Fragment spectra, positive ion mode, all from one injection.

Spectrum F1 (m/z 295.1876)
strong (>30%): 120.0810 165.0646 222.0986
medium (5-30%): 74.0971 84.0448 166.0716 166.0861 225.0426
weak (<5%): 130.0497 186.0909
By mass alone: 120.0810 C8H10N+, 84.0448 C4H6NO+. No confident formula. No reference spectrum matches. Retention 147 s.

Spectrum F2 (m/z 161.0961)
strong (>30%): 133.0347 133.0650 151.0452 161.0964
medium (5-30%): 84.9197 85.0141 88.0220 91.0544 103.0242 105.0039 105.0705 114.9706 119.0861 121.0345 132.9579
Composition C11H13O+; not identified further. Retention 158 s.

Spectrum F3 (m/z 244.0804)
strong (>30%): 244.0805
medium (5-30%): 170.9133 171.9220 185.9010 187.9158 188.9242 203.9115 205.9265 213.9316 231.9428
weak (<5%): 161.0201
Composition C9H11N5NaO2+; not identified further. Another ion of the same compound would help confirm this. Retention 155 s.

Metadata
Source: Synechococcus elongatus
Instrument: Q Exactive HF
Preparation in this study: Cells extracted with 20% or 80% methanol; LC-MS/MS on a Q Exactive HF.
Extract: 80% methanol
Genotype: wild type
Strain: PCC 7942
Title: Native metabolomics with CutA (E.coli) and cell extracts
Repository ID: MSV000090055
